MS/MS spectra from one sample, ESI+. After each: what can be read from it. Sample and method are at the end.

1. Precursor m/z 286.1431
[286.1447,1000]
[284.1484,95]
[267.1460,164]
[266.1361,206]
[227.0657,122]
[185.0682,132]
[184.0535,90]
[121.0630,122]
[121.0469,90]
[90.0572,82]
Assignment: Losses from the precursor: HF to 266.1361. Elutes at 2.1 min.

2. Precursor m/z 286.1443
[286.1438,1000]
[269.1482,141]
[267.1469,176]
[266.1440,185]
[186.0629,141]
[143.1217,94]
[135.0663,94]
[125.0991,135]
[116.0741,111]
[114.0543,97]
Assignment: Ion formula probably C17H20NO3+. This scan alone may not settle the call. Elutes at 2.0 min.

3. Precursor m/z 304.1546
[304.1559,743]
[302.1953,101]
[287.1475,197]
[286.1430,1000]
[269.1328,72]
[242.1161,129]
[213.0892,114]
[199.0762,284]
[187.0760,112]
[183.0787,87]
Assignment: Losses from the precursor: H2O to 286.1430. Ranked ion formulas (unconfirmed): C17H22NO4+ (score 0.87, explains 29%). The first would be C17H21NO4 as [M+H]+. Under C17H22NO4+: peaks explained: 286.1430 C17H20NO3+, 242.1161 C15H16NO2+, 213.0892 C14H13O2+. Elutes at 2.4 min.

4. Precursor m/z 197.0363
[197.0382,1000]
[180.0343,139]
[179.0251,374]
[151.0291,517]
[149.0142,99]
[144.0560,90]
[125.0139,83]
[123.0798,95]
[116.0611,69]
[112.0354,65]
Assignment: Losses from the precursor: H2O to 179.0251. Elutes at 2.6 min.

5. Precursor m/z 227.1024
[227.1013,1000] C10H15N2O4+ (precursor)
[221.0290,83]
[209.0915,260] C10H13N2O3+ (H2O lost)
[186.9599,146]
[181.0960,132] C9H13N2O2+ (CH2O2 lost)
[163.0997,144]
[145.9303,78]
[116.0702,644] C5H10NO2+ (C5H5NO2 lost)
[89.0589,119] C4H9O2+ (C6H6N2O2 lost)
[84.0441,379] C4H6NO+ (C6H9NO3 lost)
Assignment: C10H15N2O4+; most likely C10H14N2O4 as [M+H]+. No structure assigned. Likely class: Carboxylic acids and derivatives. Elutes at 2.1 min.

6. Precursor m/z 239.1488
[239.1490,848] C10H23O6+ (precursor)
[195.1248,59]
[177.1120,134] C8H17O4+ (C2H6O2 lost)
[151.0945,92]
[134.0936,24]
[133.0854,823] C6H13O3+ (C4H10O3 lost)
[89.0592,1000] C4H9O2+ (C6H14O4 lost)
Assignment: Likely pentaethylene glycol, OCCOCCOCCOCCOCCO or a close isomer (C10H22O6, [M+H]+). Likely class: Organooxygen compounds. Elutes at 2.4 min.
Structure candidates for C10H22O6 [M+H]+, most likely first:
pentaethylene glycol, OCCOCCOCCOCCOCCO (0.45)
other (0.55)

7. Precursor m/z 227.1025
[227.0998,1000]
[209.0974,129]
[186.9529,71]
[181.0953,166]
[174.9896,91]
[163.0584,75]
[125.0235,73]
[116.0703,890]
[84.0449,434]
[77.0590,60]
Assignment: Losses from the precursor: CH2O2 to 181.0953. Low-mass fragments fit 116.0703 C5H10NO2+, 77.0590 C3H9O2+. Elutes at 2.1 min.

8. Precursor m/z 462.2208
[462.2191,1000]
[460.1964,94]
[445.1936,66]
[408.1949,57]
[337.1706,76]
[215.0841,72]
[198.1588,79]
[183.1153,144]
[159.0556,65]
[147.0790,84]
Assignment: Losses from the precursor: NH3 to 445.1936. Elutes at 2.5 min.

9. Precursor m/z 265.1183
[265.1182,130] C13H17N2O4+ (precursor)
[177.0529,330]
[147.0777,163]
[145.0265,107]
[136.0790,116]
[131.0541,109]
[130.0488,1000] C5H8NO3+ (*C(CCC(N)=O)C(=O)O)
[129.0678,124]
[91.0537,105] C7H7+ benzyl/tropylium
[84.0445,96] C4H6NO+ (C9H11NO3 lost)
Assignment: Likely Phenylacetylglutamine, NC(=O)CCC(NC(=O)Cc1ccccc1)C(=O)O (C13H16N2O4, [M+H]+). Likely class: Carboxylic acids and derivatives. This scan alone may not settle the call. Elutes at 2.6 min.
Structure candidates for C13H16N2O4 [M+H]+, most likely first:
Phenylacetylglutamine, NC(=O)CCC(NC(=O)Cc1ccccc1)C(=O)O (0.89)
other (0.11)

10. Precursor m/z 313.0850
[313.0843,268] C13H17N2O5S+ (precursor)
[297.1525,531]
[295.0768,139]
[271.0745,293] C11H15N2O4S+ (C2H2O lost)
[225.0720,150]
[208.0419,1000] C10H10NO2S+ (C3H7NO3 lost)
[182.0264,207] C8H8NO2S+ (*Sc1cc(NC(C)=O)ccc1O)
[166.0312,416] C8H8NOS+ (C5H9NO4 lost)
[140.0166,234] C6H6NOS+ (C7H11NO4 lost)
[103.0371,186]
Assignment: Likely Acetaminophen mercapturate, CC(=O)Nc1ccc(O)c(SCC(NC(C)=O)C(=O)O)c1 (C13H16N2O5S, [M+H]+). Likely class: Carboxylic acids and derivatives. Elutes at 2.5 min.
Structure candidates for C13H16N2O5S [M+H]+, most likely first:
Acetaminophen mercapturate, CC(=O)Nc1ccc(O)c(SCC(NC(C)=O)C(=O)O)c1 (0.71)
other (0.29)

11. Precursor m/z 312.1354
[312.1350,817] C14H19FN3O4+ (precursor)
[271.1272,150]
[270.1245,1000] C12H17FN3O3+ (C2H2O lost)
[223.1106,117] C11H14FN3O+•
[209.1090,203]
[183.0928,98] C9H12FN2O+ (C5H7NO3 lost)
[170.0859,79]
[169.0768,96] C8H10FN2O+ (C6H9NO3 lost)
[164.0726,99]
[163.0667,118] C9H8FN2+ (C5H11NO4 lost)
Assignment: Likely CC(=O)NCC1CN(c2ccc(NCCO)c(F)c2)C(=O)O1 (C14H18FN3O4, [M+H]+). Elutes at 2.6 min.
Structure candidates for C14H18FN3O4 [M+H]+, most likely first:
CC(=O)NCC1CN(c2ccc(NCCO)c(F)c2)C(=O)O1 (0.75)
other (0.25)

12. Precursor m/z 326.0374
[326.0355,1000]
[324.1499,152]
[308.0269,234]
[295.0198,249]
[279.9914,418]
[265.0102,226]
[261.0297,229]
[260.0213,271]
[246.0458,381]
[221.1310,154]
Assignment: Ion formula probably C11H12N5O3S2+. Elutes at 2.5 min.

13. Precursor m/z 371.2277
[371.2279,916] C16H35O9+ (precursor)
[327.2022,87]
[324.1361,218]
[282.1249,79]
[238.0984,69]
[221.1385,112] C10H21O5+ (C6H14O4 lost)
[177.1114,540] C8H17O4+ (C8H18O5 lost)
[177.0825,97]
[133.0854,948] C6H13O3+
[89.0591,1000] C4H9O2+
Assignment: The ion is C16H35O9+. This scan alone may not settle the call. Elutes at 2.7 min.

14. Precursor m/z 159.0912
[159.0901,1000] C10H11N2+ (precursor)
[142.0651,148] C10H8N+ (NH3 lost)
[133.0838,17]
[132.0811,331] C9H10N+ (HCN lost)
[130.0644,111] C9H8N+ (CH3N lost)
[118.0605,16]
[117.0556,29]
[116.9773,41]
[114.0893,45]
[111.9462,16]
Assignment: Ion formula probably C10H11N2+. This scan alone may not settle the call. Elutes at 2.3 min.

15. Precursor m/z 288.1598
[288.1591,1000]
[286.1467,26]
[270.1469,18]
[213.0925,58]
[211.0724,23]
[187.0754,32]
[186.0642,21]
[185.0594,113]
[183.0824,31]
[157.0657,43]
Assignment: [M+H]+ of C17H21NO3; a weak lead is Dihydromorphine, CN1CCC23c4c5ccc(O)c4OC2C(O)CCC3C1C5 or something close to it. Elutes at 2.3 min.

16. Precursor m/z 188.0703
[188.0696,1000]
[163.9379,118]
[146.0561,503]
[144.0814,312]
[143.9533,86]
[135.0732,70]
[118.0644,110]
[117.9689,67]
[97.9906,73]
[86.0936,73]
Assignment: The ion is C11H10NO2+. Elutes at 2.2 min.

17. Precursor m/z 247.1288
[247.1291,1000] C10H19N2O5+ (precursor)
[201.1219,946] C9H17N2O3+ (CH2O2 lost)
[183.1119,209] C9H15N2O2+ (CH2O2 + H2O lost)
[166.0842,288]
[132.1017,460] C6H14NO2+ (C4H5NO3 lost)
[128.0056,294]
[127.0113,254]
[124.0869,336]
[88.0384,373] C3H6NO2+ (C7H13NO3 lost)
[86.0963,698] C5H12N+ (C5H7NO5 lost)
Assignment: C10H19N2O5+; most likely C10H18N2O5 as [M+H]+. No structure assigned. Likely class: Carboxylic acids and derivatives. Elutes at 2.3 min.
Structure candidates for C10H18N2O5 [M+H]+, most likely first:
aspartylleucine, CC(C)CC(NC(=O)C(N)CC(=O)O)C(=O)O (0.08)
Leu-Asp, CC(C)CC(N)C(=O)NC(CC(=O)O)C(=O)O (0.07)
Asp-Ile, CCC(C)C(NC(=O)C(N)CC(=O)O)C(=O)O (0.05)
beta-Aspartylleucine, CC(C)CC(NC(=O)CC(N)C(=O)O)C(=O)O (0.04)
other (0.76)

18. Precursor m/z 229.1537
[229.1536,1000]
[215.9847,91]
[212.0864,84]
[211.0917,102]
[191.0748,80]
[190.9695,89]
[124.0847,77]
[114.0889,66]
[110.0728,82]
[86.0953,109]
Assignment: The ion is C11H21N2O3+. This scan alone may not settle the call. Elutes at 2.2 min.

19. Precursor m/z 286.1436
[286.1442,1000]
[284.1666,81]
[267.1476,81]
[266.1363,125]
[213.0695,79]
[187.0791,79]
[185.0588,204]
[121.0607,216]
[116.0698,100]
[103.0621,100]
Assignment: The ion is C17H20NO3+. Elutes at 2.1 min.

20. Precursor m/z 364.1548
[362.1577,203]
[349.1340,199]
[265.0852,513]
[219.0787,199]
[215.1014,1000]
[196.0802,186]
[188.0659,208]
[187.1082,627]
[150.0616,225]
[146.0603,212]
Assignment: Unknown. Elutes at 2.4 min.

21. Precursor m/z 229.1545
[229.1541,920] C11H21N2O3+ (precursor)
[183.1122,167] C9H15N2O2+ (C2H6O lost)
[163.0953,35]
[138.0322,38]
[118.0881,101]
[117.0716,45]
[116.0693,1000] C5H10NO2+ (C6H11NO lost)
[114.9735,52]
[86.0957,481] C5H12N+ (C6H9NO3 lost)
[76.9253,35]
Assignment: C11H21N2O3+; most likely C11H20N2O3 as [M+H]+. No structure assigned. Likely class: Carboxylic acids and derivatives. This scan alone may not settle the call. Elutes at 2.3 min.

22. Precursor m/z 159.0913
[159.0910,1000] C10H11N2+ (precursor)
[148.0750,19]
[142.0646,126] C10H8N+ (NH3 lost)
[132.0794,318] C9H10N+ (HCN lost)
[130.0621,42]
[125.0022,29]
[118.0879,31]
[117.0583,32]
[115.0540,33] C9H7+ (CH4N2 lost)
[106.9923,24]
Assignment: C10H11N2+; most likely C10H10N2 as [M+H]+. No structure assigned. This scan alone may not settle the call. Elutes at 2.3 min.
Structure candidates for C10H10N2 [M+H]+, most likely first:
1,2,3,4-tetrahydropyrrolo[2,3-b]indole, c1ccc2c3c([nH]c2c1)NCC3 (0.12)
other (0.88)

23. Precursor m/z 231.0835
[231.0831,1000] C8H16NaO6+ (precursor)
[221.0398,27]
[203.0249,21]
[193.1251,15]
[185.1019,30]
[173.0799,61] C8H13O4+ (H3NaO2 lost)
[142.0810,17]
[135.9474,16]
[130.0861,23]
[85.0282,146] C4H5O2+ (C4H11NaO4 lost)
Assignment: C8H16NaO6+; most likely C8H16O6 as [M+Na]+. No structure assigned. Another ion of the same compound would help confirm this. Elutes at 2.1 min.

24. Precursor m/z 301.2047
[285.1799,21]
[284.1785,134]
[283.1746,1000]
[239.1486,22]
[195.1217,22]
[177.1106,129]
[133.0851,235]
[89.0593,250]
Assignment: Low-mass fragments fit 89.0593 C4H9O2+. Elutes at 2.5 min.

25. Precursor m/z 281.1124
[281.1129,453] C13H17N2O5+ (precursor)
[246.0793,141]
[236.1087,138]
[235.1083,712]
[176.0894,153]
[166.0858,654] C9H12NO2+ (C4H5NO3 lost)
[149.0685,284]
[144.0829,144]
[131.0512,144]
[120.0800,1000] C8H10N+ (C5H7NO5 lost)
Assignment: [M+H]+ of C13H16N2O5; a weak lead is Asp-Phe, NC(CC(=O)O)C(=O)NC(Cc1ccccc1)C(=O)O or something close to it. Likely class: Carboxylic acids and derivatives. Elutes at 2.3 min.
Structure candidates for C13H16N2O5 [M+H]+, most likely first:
Asp-Phe, NC(CC(=O)O)C(=O)NC(Cc1ccccc1)C(=O)O (0.26)
H-phe-asp-oh, NC(Cc1ccccc1)C(=O)NC(CC(=O)O)C(=O)O (0.04)
other (0.70)

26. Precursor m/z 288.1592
[288.1594,1000] C17H22NO3+ (precursor)
[286.1440,33]
[239.1100,20]
[231.0970,24]
[213.0911,24] C14H13O2+ (C3H9NO lost)
[187.0732,46]
[185.0597,114] C12H9O2+ (C5H13NO lost)
[183.0819,20]
[175.0740,18] C11H11O2+ (C6H11NO lost)
[157.0647,17] C11H9O+ (C6H13NO2 lost)
Assignment: [M+H]+ of C17H21NO3; a weak lead is Dihydromorphine, CN1CCC23c4c5ccc(O)c4OC2C(O)CCC3C1C5 or something close to it. Likely class: Morphinans. Elutes at 2.2 min.
Structure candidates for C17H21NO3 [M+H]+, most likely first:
Dihydromorphine, CN1CCC23c4c5ccc(O)c4OC2C(O)CCC3C1C5 (0.34)
CN1CCC23CC(O)CCC2C1Cc1c3cc(O)c2c1O2 (0.10)
CN1CCC23c4c5cc(O)cc4OC2C(O)CCC3C1C5 (0.09)
CN1CCC23c4c5ccc(O)c4OC2CCC(O)C3C1C5 (0.07)
other (0.40)

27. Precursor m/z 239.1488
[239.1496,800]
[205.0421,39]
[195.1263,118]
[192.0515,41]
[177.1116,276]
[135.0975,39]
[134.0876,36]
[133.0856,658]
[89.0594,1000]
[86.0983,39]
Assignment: Ranked ion formulas (unconfirmed): C10H23O6+ (score 0.57, explains 45%). The first would be C10H22O6 as [M+H]+. Under C10H23O6+: fragments: 177.1116 C8H17O4+, 133.0856 C6H13O3+, 89.0594 C4H9O2+. Elutes at 2.4 min.

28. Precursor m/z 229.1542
[229.1540,901] C11H21N2O3+ (precursor)
[212.7830,70]
[208.0531,52]
[181.0829,60]
[150.0580,54]
[135.0671,91]
[117.0730,56]
[116.0704,1000] C5H10NO2+ (C6H11NO lost)
[87.0966,99]
[86.0970,897] C5H12N+ (C6H9NO3 lost)
Assignment: C11H21N2O3+; most likely C11H20N2O3 as [M+H]+. No structure assigned. Likely class: Carboxylic acids and derivatives. This scan alone may not settle the call. Elutes at 2.4 min.

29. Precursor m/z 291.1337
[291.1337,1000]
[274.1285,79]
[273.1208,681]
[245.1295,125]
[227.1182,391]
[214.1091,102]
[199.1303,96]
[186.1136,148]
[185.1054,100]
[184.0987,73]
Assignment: The ion is C15H19N2O4+. This scan alone may not settle the call. Elutes at 2.5 min.

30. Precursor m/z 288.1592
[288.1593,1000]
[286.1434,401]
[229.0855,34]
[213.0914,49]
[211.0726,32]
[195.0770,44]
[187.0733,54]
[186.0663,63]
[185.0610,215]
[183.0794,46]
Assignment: The ion is C17H22NO3+. Elutes at 2.2 min.

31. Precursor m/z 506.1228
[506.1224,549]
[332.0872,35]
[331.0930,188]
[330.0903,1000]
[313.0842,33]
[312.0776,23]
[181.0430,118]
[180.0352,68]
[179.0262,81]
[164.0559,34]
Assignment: Losses from the precursor: C6H8O6 to 330.0903. Ranked ion formulas (unconfirmed): C22H24N3O9S+ (score 0.23, explains 79%). Elutes at 2.7 min.

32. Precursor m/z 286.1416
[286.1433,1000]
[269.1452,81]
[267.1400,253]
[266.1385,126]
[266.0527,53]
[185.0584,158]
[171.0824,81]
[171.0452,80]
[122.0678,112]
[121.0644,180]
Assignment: Low-mass fragments fit 121.0644 C8H9O+. Elutes at 2.1 min.

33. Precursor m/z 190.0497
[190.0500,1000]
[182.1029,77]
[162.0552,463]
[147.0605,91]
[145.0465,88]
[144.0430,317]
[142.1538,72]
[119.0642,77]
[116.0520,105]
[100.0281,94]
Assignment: The ion is C10H8NO3+. This scan alone may not settle the call. Elutes at 2.5 min.

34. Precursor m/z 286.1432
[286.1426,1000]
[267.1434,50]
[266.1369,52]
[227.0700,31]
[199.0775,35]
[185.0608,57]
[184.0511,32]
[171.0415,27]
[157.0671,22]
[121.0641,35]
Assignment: The ion is C17H20NO3+. This scan alone may not settle the call. Elutes at 2.2 min.

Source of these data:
Sample origin: Homo sapiens
Instrument: maXis impact HD
Method: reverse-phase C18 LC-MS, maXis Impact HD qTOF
Extract: 90% ethanol-water
Material: stool (fecal swab)
Dataset: American Gut Phase 1 - Metabolomics
Tags: human, stool, fecal, metabolome
